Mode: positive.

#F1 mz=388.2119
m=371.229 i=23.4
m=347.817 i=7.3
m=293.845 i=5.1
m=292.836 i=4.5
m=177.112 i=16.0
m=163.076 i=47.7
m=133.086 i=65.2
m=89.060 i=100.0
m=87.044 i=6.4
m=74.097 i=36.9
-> Ion formula probably C22H30NO5+. Estimated probability 0.64. tR 8.0 min.
Annotated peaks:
  74.097 C4H12N+
  87.044 C4H7O2+
  163.076 C10H11O2+

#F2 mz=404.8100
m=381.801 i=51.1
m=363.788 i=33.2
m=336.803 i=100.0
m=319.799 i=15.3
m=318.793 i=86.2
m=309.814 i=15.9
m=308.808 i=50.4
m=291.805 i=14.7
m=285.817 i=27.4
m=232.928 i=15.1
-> Reads as inorganic or metal-containing ion. Estimated probability 0.80. tR 7.9 min.

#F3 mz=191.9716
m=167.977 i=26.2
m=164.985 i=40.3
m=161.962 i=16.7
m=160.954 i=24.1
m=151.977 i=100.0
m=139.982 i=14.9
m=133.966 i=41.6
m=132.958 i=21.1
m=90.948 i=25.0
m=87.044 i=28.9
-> Reads as inorganic or metal-containing ion. Estimated probability 0.80. tR 8.0 min.

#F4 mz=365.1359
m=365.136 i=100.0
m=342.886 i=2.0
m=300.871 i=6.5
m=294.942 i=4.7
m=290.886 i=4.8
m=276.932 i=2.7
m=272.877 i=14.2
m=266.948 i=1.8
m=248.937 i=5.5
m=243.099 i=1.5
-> Composition C20H22NaO5+; not identified further. Another ion of the same compound would help confirm this. tR 7.8 min.

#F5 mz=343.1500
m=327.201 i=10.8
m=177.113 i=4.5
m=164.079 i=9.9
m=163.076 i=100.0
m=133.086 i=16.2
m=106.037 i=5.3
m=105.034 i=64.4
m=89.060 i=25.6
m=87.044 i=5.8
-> Tentative formulas, best first: C15H23N2O7+ (92% of fragment height). Small ions: 89.060 C4H9O2+, 87.044 C4H7O2+. tR 8.0 min.

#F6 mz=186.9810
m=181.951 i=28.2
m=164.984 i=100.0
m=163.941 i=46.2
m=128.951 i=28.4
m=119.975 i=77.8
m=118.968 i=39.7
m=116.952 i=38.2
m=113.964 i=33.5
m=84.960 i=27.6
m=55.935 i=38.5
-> Reads as inorganic or metal-containing ion. Estimated probability 0.80. tR 7.8 min.

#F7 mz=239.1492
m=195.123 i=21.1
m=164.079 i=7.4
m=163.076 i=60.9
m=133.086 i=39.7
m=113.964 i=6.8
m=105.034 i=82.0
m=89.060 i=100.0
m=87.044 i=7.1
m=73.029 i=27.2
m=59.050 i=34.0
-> Tentatively pentaethylene glycol, OCCOCCOCCOCCOCCO (C10H22O6, [M+H]+). Estimated probability 0.57. tR 7.8 min.
Chance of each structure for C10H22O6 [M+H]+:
  57% pentaethylene glycol, OCCOCCOCCOCCOCCO
  43% not listed
Annotated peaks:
  59.050 C3H7O+
  73.029 C3H5O2+
  87.044 C4H7O2+
  89.060 C4H9O2+
  105.034 C7H5O+
  133.086 C6H13O3+
  195.123 C8H19O5+ (C2H4O lost)

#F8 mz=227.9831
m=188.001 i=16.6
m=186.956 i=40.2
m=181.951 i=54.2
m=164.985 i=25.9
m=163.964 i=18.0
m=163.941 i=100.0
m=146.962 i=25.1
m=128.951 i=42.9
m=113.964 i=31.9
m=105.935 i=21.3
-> Reads as inorganic or metal-containing ion. Estimated probability 0.80. tR 7.9 min.

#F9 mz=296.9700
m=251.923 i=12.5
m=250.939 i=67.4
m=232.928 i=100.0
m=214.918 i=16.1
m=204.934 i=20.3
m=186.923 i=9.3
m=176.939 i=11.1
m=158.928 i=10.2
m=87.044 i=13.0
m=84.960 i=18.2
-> Reads as inorganic or metal-containing ion. Estimated probability 0.80. tR 7.8 min.

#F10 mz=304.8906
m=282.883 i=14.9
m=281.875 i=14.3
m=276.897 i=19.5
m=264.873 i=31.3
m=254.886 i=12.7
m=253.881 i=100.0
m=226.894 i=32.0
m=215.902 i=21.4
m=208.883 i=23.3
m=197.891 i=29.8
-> Reads as inorganic or metal-containing ion. Estimated probability 0.80. tR 7.8 min.

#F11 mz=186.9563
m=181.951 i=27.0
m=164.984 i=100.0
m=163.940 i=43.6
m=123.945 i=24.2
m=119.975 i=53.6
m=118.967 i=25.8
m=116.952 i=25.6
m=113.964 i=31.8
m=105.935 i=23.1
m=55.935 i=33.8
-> Reads as inorganic or metal-containing ion. Estimated probability 0.80. tR 7.8 min.

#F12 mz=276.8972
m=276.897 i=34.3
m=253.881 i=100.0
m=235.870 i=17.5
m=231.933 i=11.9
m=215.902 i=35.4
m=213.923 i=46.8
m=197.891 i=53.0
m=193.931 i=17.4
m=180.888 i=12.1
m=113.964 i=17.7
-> Reads as inorganic or metal-containing ion. Estimated probability 0.80. tR 7.9 min.

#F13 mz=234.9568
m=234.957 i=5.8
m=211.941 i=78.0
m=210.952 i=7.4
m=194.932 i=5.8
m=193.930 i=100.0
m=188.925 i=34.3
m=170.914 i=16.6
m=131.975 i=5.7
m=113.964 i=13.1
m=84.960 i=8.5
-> Reads as inorganic or metal-containing ion. Estimated probability 0.80. tR 7.8 min.

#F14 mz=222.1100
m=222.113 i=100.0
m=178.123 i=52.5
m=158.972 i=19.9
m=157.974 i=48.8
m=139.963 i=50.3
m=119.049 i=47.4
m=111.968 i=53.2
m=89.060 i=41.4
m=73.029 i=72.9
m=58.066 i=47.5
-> Likely formula C12H15NO3 ([M+H]+, ion C12H16NO3+). Estimated probability 0.87. tR 7.9 min.
Annotated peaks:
  58.066 C3H8N+
  73.029 C3H5O2+
  119.049 C8H7O+
  178.123 C11H16NO+ (CO2 lost)
  222.113 C12H16NO3+ precursor

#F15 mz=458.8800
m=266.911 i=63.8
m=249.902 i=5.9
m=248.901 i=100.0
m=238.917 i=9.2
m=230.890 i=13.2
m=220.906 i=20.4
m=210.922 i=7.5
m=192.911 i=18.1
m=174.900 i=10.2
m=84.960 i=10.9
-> Reads as inorganic or metal-containing ion. Estimated probability 0.80. tR 7.8 min.

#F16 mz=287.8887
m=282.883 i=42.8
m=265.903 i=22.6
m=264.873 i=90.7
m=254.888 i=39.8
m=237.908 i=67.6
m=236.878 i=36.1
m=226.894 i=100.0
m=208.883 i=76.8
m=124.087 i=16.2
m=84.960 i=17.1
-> Reads as inorganic or metal-containing ion. Estimated probability 0.80. tR 7.8 min.

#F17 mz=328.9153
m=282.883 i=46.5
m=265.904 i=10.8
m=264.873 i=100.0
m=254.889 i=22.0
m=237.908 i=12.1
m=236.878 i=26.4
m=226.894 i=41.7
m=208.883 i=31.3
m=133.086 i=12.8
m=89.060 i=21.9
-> Reads as inorganic or metal-containing ion. Estimated probability 0.80. tR 7.9 min.

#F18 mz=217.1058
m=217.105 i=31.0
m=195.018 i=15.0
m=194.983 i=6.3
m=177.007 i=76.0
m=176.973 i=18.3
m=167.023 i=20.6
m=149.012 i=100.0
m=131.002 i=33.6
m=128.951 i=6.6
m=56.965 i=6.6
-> Ion formula probably C9H14N4NaO+. This scan alone may not settle the call. Much of the strong signal is not assigned to this ion. tR 8.0 min.

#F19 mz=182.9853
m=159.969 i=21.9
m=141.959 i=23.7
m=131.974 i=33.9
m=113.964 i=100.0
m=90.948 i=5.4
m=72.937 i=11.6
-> Reads as inorganic or metal-containing ion. Estimated probability 0.80. tR 7.9 min.

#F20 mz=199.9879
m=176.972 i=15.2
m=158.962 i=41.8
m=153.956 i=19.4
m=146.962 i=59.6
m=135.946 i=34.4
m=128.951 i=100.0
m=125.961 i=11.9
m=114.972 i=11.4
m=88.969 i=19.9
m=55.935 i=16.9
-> Reads as inorganic or metal-containing ion. Estimated probability 0.80. tR 8.0 min.

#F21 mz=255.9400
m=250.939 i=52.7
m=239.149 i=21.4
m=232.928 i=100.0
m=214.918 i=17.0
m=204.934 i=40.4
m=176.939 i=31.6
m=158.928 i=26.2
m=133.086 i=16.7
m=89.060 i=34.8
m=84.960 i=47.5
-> Reads as inorganic or metal-containing ion. Estimated probability 0.80. tR 7.8 min.

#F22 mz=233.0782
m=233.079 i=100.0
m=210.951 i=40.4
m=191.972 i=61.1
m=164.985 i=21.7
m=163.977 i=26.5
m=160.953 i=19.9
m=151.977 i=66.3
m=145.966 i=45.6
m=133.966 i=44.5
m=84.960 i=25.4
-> Composition C11H14NaO4+; not identified further. Another ion of the same compound would help confirm this. Much of the strong signal is not assigned to this ion. tR 7.9 min.

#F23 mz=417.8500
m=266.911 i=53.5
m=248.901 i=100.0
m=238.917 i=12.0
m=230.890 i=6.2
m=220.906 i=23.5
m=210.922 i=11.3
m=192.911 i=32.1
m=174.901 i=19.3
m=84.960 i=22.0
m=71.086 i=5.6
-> Reads as inorganic or metal-containing ion. Estimated probability 0.80. tR 7.8 min.

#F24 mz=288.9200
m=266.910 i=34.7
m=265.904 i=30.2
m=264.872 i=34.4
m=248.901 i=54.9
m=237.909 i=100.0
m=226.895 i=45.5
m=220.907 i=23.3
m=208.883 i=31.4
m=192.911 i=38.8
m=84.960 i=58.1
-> Reads as inorganic or metal-containing ion. Estimated probability 0.80. tR 8.0 min.

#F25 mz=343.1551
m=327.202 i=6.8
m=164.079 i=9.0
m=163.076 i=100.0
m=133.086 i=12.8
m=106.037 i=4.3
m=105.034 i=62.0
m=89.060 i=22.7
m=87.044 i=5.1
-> Tentatively Di(propylene glycol) dibenzoate, CC(COCC(C)OC(=O)c1ccccc1)OC(=O)c1ccccc1 (C20H22O5, [M+H]+). Likely class: Benzene and substituted derivatives. Estimated probability 0.59. tR 7.8 min.
Chance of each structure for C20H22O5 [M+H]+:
  59% Di(propylene glycol) dibenzoate, CC(COCC(C)OC(=O)c1ccccc1)OC(=O)c1ccccc1
  11% 2-(2-benzoyloxypropoxy)propyl benzoate, CC(COC(=O)c1ccccc1)OCC(C)OC(=O)c1ccccc1
  10% 3-(3-benzoyloxypropoxy)propyl benzoate, O=C(OCCCOCCCOC(=O)c1ccccc1)c1ccccc1
  9% 2-(1-benzoyloxypropan-2-yloxy)propyl benzoate, CC(COC(=O)c1ccccc1)OC(C)COC(=O)c1ccccc1
  11% not listed
Annotated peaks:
  87.044 C4H7O2+
  105.034 C7H5O+
  163.076 C10H11O2+

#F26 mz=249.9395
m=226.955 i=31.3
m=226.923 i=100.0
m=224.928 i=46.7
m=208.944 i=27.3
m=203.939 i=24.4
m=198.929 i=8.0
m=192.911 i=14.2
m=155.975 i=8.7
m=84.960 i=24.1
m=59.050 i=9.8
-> Reads as inorganic or metal-containing ion. Estimated probability 0.80. tR 7.9 min.

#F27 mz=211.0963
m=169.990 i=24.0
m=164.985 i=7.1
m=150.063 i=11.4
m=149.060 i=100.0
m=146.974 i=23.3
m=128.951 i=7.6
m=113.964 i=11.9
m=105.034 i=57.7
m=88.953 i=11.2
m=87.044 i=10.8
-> Likely formula C11H14O4 ([M+H]+, ion C11H15O4+). Estimated probability 0.85. tR 7.9 min.
Chance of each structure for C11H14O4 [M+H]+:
  22% 2-(2-Hydroxyethoxy)ethyl benzoate, O=C(OCCOCCO)c1ccccc1
  78% not listed
Annotated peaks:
  87.044 C4H7O2+
  105.034 C7H5O+
  149.060 C9H9O2+ (C2H6O2 lost)

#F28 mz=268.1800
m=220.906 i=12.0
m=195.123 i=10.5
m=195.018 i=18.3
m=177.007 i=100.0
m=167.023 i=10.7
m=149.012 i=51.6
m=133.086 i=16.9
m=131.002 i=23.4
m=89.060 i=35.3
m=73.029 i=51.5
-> Small ions: 89.060 C4H9O2+. tR 8.0 min.

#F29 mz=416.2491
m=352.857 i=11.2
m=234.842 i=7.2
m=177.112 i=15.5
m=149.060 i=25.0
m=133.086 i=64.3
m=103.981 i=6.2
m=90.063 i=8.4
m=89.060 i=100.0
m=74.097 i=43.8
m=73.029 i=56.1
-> Ion formula probably C17H38NO10+. Estimated probability 0.52. tR 8.1 min.
Annotated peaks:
  73.029 C3H5O2+
  89.060 C4H9O2+
  133.086 C6H13O3+
  149.060 C9H9O2+
  177.112 C8H17O4+

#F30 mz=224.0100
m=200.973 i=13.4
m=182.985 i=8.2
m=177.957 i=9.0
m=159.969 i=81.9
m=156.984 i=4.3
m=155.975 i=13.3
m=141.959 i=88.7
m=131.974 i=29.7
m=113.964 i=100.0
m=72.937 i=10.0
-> Reads as inorganic or metal-containing ion. Estimated probability 0.80. tR 7.8 min.

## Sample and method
Organism: Homo sapiens
MS platform: Q Exactive
Study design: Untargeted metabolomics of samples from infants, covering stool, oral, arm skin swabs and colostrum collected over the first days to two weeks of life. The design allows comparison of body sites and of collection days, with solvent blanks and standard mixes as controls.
Material: feces
Time: day 4
Extract: ethanol-water (9:1)
Method: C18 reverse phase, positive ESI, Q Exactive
Keywords: SEED, untargeted metabolomics, fecal
